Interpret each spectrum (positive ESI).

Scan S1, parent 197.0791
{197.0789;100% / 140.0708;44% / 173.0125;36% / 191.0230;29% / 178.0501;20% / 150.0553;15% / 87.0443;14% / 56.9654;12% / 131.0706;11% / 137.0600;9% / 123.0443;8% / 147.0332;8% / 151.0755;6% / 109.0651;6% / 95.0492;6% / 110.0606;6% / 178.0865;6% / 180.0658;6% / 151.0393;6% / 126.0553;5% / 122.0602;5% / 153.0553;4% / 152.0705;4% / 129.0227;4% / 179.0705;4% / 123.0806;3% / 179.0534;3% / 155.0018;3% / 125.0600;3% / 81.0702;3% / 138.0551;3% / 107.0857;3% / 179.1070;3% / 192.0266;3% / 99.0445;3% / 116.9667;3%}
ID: Tentative composition C8H14NaO4+. A better scan would help confirm this. RT 28 s.

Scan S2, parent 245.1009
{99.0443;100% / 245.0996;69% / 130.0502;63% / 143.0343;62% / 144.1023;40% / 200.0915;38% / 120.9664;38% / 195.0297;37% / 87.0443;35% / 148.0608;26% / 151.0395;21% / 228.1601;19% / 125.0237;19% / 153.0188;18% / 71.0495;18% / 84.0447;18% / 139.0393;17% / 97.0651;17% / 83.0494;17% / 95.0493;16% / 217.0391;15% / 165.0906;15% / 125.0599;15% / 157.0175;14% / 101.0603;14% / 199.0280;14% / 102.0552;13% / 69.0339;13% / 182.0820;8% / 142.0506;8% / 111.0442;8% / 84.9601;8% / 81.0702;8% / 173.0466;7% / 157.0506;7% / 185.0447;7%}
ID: Tentative composition C9H18NaO6+. A better scan would help confirm this. RT 30 s.

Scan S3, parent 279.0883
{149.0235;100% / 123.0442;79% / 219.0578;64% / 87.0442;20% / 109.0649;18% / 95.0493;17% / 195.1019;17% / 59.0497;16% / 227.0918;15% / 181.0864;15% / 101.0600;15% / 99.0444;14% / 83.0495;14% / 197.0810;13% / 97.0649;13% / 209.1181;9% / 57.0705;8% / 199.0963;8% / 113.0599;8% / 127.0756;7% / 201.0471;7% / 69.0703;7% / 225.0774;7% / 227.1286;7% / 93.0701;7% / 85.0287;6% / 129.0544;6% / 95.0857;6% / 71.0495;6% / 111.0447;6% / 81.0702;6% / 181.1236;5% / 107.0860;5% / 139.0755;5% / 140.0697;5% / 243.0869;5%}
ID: Small ions: 127.0756 C7H11O2+, 101.0600 C5H9O2+, 99.0444 C5H7O2+, 87.0442 C4H7O2+, 83.0495 C5H7O+, 69.0703 C5H9+, 59.0497 C3H7O+, 57.0705 C4H9+. No formula scored well. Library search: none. RT 29 s.

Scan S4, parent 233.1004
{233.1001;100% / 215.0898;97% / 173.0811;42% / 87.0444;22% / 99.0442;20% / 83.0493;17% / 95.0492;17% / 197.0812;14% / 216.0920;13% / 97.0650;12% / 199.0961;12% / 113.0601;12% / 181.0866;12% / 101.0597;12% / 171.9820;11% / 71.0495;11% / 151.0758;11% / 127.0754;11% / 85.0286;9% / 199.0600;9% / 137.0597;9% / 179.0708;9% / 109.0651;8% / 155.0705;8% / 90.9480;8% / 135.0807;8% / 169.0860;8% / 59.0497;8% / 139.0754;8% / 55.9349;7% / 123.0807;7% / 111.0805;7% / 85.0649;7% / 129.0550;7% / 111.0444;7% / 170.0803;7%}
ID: Neutral losses: H2O to 215.0898. Tentative composition C8H18NaO6+. Estimated probability 0.56. RT 29 s.

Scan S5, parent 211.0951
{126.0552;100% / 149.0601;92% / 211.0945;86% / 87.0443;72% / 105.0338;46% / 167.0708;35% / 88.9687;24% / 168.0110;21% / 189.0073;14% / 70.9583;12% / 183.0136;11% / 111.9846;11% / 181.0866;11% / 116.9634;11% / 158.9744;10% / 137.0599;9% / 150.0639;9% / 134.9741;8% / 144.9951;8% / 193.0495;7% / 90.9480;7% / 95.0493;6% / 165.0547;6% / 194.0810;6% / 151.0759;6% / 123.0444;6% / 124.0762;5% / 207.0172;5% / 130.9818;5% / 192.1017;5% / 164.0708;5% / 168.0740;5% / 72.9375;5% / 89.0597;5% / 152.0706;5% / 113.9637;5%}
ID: Small ions: 123.0444 C7H7O2+, 87.0443 C4H7O2+. No formula scored well. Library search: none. RT 29 s.

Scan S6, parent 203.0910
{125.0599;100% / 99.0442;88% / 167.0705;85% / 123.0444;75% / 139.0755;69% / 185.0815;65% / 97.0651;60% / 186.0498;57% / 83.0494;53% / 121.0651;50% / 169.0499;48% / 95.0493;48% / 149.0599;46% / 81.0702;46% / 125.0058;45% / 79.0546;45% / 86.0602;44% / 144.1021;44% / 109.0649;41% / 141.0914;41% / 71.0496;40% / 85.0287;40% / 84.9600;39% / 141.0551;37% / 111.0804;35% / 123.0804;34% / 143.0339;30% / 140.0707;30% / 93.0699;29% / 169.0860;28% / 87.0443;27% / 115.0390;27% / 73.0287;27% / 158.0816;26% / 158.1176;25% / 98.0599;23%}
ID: Neutral losses: H2O to 185.0815, 2 H2O to 167.0705, 3 H2O to 149.0599, CH2O2 + H2O to 139.0755. Fragments: 167.0705 C9H11O3+, 125.0599 C7H9O2+, 99.0442 C5H7O2+. C9H15O5+; most likely C9H14O5 as [M+H]+. No structure assigned. Estimated probability 0.72. RT 30 s.

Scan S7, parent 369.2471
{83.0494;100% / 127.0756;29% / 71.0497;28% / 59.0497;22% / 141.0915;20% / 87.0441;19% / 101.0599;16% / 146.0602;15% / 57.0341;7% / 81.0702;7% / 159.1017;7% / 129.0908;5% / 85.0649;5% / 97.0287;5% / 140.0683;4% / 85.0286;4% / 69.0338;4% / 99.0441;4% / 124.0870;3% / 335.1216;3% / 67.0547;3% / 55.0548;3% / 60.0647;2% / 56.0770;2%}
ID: Tentative composition C17H37O8+. Estimated probability 0.58. RT 31 s.
Structure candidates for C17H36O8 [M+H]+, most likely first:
- OCCCOCC(COCCCO)(COCCCO)COCCCO 13%
- pentaerythritol propoxylate (5/4 PO/OH), CC(O)COCC(COCC(C)O)(COCC(C)O)COCC(C)O 13%
- not listed 74%

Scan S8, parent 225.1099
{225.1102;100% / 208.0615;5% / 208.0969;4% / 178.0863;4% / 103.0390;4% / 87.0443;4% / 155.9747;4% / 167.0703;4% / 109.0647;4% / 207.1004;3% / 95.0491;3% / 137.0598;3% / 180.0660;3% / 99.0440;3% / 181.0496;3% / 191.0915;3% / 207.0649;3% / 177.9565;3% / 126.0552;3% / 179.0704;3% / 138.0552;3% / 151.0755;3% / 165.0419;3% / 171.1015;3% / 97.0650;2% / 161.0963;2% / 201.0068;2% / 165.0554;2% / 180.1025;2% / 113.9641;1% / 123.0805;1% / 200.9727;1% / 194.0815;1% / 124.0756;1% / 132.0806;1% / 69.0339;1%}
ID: Neutral losses: H2O to 207.1004. Assigned ions: 109.0647 C7H9O+, 103.0390 C4H7O3+, 87.0443 C4H7O2+. C10H18NaO4+; most likely C10H18O4 as [M+Na]+. No structure assigned. RT 29 s.

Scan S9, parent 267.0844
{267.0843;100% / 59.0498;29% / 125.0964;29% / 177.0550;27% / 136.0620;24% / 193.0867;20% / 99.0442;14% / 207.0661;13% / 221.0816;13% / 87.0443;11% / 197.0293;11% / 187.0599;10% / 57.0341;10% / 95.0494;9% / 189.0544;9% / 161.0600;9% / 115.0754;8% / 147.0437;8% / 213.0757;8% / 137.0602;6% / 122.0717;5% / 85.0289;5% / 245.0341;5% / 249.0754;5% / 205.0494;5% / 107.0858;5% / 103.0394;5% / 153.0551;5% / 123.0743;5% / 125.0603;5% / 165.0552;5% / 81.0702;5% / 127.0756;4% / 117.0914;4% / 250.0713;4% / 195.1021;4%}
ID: Tentative composition C11H16NaO6+. A better scan would help confirm this. Estimated probability 0.74. RT 27 s.

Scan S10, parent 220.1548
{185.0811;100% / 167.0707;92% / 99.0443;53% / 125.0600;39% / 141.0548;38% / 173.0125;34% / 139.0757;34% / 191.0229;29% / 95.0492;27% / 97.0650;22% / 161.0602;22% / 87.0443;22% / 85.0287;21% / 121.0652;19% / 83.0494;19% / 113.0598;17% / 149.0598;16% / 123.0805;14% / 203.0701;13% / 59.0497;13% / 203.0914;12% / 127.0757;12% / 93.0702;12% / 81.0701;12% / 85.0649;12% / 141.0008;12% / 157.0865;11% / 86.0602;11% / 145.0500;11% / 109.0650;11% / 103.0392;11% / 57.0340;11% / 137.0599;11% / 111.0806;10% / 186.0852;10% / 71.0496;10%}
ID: Tentative composition C10H22NO4+. A better scan would help confirm this. Estimated probability 0.87. RT 27 s.

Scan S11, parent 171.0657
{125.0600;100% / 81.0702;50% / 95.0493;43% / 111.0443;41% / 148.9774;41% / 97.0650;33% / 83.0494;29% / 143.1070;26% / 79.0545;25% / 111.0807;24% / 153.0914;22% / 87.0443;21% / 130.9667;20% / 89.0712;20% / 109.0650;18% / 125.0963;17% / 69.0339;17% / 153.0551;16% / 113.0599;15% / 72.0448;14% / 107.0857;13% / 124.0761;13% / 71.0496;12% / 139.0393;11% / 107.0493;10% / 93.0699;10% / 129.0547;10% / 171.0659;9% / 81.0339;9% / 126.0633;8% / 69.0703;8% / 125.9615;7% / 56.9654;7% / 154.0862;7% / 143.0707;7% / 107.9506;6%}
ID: Neutral losses: H2O to 153.0551, CH2O2 to 125.0600, C2H4O2 to 111.0443, C2H2O3 to 97.0650. Peaks explained: 125.0600 C7H9O2+, 95.0493 C6H7O+, 81.0702 C6H9+. C8H11O4+; most likely C8H10O4 as [M+H]+. No structure assigned. Estimated probability 0.81. RT 31 s.

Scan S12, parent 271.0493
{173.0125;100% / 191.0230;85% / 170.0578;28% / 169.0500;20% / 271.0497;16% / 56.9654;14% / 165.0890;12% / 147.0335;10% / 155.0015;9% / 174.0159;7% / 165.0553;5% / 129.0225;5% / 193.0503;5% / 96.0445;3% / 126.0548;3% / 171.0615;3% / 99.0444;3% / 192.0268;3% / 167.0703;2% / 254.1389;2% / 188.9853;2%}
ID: Reads as metal adduct ion. Estimated probability 0.67. RT 28 s.

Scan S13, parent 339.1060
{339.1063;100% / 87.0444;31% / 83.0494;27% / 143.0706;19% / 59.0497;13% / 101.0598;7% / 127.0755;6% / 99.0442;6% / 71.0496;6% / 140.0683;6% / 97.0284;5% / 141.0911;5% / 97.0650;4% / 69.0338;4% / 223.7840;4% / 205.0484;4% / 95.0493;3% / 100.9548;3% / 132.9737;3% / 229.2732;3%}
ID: Tentative composition C14H20NaO8+. A better scan would help confirm this. Estimated probability 0.71. RT 31 s.

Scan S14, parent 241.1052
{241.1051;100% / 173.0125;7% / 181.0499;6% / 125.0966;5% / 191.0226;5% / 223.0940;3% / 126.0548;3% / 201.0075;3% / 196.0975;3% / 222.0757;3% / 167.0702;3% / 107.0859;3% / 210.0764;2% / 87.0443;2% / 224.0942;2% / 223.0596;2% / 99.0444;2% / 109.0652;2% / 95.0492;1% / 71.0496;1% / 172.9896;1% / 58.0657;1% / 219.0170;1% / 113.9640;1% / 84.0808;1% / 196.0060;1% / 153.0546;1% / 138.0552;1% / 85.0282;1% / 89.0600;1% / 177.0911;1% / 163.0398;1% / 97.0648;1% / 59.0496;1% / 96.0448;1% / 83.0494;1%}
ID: Neutral losses: H2O to 223.0940. Small ions: 99.0444 C5H7O2+, 89.0600 C4H9O2+, 87.0443 C4H7O2+, 85.0282 C4H5O2+, 84.0808 C5H10N+, 71.0496 C4H7O+, 59.0496 C3H7O+, 58.0657 C3H8N+. No formula scored well. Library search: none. RT 27 s.

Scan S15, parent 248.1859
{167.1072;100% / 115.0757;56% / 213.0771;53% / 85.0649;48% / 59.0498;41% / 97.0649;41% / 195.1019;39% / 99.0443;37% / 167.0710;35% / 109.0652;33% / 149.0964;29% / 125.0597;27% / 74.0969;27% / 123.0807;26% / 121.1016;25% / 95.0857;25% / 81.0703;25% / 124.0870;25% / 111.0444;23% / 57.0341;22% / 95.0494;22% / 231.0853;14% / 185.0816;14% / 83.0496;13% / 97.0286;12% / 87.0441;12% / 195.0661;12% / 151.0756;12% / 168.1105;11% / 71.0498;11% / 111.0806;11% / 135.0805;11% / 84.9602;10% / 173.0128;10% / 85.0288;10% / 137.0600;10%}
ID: Fragments: 167.1072 C10H15O2+, 115.0757 C6H11O2+, 85.0649 C5H9O+. Tentative composition C12H26NO4+. Estimated probability 0.81. RT 30 s.

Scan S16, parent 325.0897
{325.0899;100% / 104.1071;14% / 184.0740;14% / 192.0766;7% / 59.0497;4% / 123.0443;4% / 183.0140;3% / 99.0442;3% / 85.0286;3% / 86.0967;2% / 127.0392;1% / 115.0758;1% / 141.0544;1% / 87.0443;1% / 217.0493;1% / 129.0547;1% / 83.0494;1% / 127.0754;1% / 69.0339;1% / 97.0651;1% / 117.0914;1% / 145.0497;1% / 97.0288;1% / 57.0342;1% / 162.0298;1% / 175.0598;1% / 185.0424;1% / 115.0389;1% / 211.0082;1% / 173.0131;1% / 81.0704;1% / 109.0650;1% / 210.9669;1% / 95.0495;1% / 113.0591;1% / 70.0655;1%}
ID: Small ions: 127.0392 C6H7O3+, 115.0758 C6H11O2+, 104.1071 C5H14NO+, 87.0443 C4H7O2+, 86.0967 C5H12N+, 85.0286 C4H5O2+, 83.0494 C5H7O+, 59.0497 C3H7O+. No formula scored well. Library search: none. RT 27 s.

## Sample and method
Species: Homo sapiens
Mass spectrometer: Q Exactive
Material: arm skin swab
Extract: ethanol-water (9:1)
Method: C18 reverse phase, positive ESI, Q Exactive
Time: day 4
